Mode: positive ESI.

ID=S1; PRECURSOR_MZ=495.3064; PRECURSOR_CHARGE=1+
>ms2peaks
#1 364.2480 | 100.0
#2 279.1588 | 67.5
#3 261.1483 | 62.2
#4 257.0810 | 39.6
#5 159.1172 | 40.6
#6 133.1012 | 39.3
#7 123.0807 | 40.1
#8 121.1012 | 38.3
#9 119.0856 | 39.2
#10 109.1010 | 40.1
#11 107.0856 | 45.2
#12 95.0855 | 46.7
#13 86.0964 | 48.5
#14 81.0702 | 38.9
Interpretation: Tentative composition C26H43N2O7+. Eluted at 542 s.

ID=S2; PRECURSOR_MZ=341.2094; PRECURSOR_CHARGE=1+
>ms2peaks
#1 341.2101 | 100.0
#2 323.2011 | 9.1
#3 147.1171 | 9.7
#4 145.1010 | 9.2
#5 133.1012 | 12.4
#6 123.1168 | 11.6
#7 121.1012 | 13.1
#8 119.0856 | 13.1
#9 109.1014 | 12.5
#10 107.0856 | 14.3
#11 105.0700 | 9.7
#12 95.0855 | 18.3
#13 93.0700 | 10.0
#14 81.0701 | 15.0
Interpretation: C20H30NaO3+; most likely C20H30O3 as [M+Na]+. No structure assigned. Eluted at 633 s.

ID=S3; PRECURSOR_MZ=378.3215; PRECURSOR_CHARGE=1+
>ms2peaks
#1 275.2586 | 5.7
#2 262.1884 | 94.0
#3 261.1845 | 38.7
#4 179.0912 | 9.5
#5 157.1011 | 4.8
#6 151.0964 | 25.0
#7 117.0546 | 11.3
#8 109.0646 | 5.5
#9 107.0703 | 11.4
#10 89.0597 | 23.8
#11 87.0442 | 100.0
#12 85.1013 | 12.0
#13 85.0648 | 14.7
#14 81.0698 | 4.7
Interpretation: Fragments: 151.0964 C6H15O4+, 87.0442 C4H7O2+, 85.1013 C6H13+, 85.0648 C5H9O+. C20H44NO5+; most likely C20H40O5 as [M+NH4]+. No structure assigned. Eluted at 676 s.
Chance of each structure for C20H40O5 [M+NH4]+: 2-[2-(2-dodecoxyethoxy)ethoxy]ethyl acetate, CCCCCCCCCCCCOCCOCCOCCOC(C)=O 0.07; methyl 3-[2-(2-dodecoxyethoxy)ethoxy]propanoate, CCCCCCCCCCCCOCCOCCOCCC(=O)OC 0.04; not listed 0.89

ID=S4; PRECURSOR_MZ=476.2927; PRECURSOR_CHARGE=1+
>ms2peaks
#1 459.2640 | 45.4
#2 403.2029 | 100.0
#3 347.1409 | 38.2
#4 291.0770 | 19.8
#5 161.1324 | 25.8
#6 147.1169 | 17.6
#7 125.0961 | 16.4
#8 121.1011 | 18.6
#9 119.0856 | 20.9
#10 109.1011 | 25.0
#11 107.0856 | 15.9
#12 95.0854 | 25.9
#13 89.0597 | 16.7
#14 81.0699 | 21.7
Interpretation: Small ions: 161.1324 C12H17+, 119.0856 C9H11+, 109.1011 C8H13+, 95.0854 C7H11+, 81.0699 C6H9+. Eluted at 682 s.

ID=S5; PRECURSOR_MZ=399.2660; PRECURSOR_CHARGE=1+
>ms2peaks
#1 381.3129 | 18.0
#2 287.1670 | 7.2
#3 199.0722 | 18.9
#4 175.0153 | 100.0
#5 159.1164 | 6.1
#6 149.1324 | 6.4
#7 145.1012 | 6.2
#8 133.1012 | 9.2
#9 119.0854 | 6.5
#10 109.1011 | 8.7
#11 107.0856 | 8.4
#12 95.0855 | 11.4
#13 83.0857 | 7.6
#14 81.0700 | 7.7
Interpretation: Tentative composition C22H40O4P+. Eluted at 697 s.

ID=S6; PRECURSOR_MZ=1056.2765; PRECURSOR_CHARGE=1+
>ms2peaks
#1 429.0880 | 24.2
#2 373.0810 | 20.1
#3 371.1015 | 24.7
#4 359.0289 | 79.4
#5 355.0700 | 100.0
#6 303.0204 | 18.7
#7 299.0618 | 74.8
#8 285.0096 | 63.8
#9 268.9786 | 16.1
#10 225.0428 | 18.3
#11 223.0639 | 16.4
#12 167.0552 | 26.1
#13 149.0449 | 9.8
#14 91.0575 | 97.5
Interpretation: Reads as siloxane background ion. Eluted at 726 s.

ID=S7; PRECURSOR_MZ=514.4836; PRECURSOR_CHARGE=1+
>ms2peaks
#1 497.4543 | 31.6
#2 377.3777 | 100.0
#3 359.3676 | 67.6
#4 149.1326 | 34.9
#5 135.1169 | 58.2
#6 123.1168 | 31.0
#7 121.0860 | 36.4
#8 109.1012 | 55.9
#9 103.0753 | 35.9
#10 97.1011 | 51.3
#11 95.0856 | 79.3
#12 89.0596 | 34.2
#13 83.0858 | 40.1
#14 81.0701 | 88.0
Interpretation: Tentative composition C31H64NO4+. Eluted at 766 s.

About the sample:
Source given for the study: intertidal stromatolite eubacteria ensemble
Instrument: Q Exactive
Study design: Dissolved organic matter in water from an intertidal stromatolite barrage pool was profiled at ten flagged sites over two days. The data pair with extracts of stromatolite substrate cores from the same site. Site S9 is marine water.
Extract: methanol (100%)
Site: S4
Method: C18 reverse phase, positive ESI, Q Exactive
Setting: stromatolite barrage pool
Material: pool water (dissolved organic matter)
Data set: South African (Nov 2018) stromatolites Dissolved Organic Matter analysis of Schoenmakerskop barrage pool
Accession: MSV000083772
